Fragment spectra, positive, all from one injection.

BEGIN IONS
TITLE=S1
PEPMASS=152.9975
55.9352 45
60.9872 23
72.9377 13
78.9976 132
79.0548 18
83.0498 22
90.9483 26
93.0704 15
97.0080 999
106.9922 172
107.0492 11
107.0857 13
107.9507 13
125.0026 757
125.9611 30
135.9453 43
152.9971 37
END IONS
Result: Reads as metal adduct ion. Confidence 0.77. Elutes at 4.3 min.

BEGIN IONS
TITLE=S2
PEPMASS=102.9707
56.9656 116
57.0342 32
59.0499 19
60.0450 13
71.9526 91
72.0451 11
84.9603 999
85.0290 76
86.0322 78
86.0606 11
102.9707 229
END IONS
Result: Mass differences fit H2O to 84.9603, CH2O2 to 56.9656. Formula: undetermined. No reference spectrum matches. Elutes at 4.3 min.

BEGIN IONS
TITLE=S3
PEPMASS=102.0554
56.0503 78 C3H6N+ (CH2O2 lost)
56.9656 19
57.0343 119 C3H5O+ (CH3NO lost)
57.0707 11
58.0659 41 C3H8N+ (CO2 lost)
60.0452 64 C2H6NO+ (C2H2O lost)
71.9526 12
74.0607 132 C3H8NO+ (CO lost)
74.0972 13
78.9975 10
84.0449 92 C4H6NO+ (H2O lost)
84.9603 137
85.0290 999 C4H5O2+ (NH3 lost)
87.0684 62
97.0081 48
102.0553 170 C4H8NO2+ (precursor)
END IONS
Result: C4H8NO2+; most likely C4H7NO2 as [M+H]+. No structure assigned. Confidence 0.73. Elutes at 4.3 min.
Structure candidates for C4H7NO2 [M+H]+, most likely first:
- Acetoacetamide, CC(=O)CC(N)=O 0.26
- something else 0.74

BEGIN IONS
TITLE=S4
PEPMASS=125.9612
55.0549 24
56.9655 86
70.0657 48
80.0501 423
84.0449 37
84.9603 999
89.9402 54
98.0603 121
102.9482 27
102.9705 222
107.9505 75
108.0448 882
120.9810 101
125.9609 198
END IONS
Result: Formula: undetermined. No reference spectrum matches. Elutes at 4.3 min.

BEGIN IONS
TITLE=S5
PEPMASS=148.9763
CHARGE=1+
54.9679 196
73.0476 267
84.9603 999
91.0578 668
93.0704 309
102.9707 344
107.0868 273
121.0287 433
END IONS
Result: Mass differences fit CH2O2 to 102.9707, CH2O2 + H2O to 84.9603. Formula: undetermined. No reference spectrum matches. Elutes at 4.3 min.

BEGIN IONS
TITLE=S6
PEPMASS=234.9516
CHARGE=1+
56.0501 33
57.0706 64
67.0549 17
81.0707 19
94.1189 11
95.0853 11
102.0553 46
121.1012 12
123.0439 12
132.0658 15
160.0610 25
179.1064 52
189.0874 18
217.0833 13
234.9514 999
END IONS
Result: Formula: undetermined. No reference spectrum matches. Elutes at 4.3 min.

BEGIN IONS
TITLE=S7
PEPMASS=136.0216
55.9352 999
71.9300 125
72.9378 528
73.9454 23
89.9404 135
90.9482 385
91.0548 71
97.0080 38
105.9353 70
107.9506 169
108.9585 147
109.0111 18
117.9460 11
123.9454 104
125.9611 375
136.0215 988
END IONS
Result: Reads as inorganic or metal-containing ion. Confidence 0.80. Elutes at 4.3 min.

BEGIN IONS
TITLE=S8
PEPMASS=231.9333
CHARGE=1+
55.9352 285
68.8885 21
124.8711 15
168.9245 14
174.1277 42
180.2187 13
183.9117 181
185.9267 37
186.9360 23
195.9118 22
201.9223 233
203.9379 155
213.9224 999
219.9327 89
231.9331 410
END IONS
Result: Reads as inorganic or metal-containing ion. Confidence 0.80. Elutes at 4.2 min.

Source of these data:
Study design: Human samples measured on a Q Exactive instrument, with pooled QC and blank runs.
Run details: run type: blank; method: Q Exactive
Project: data grenoble-08-06-2020-blabla
Tags: chu
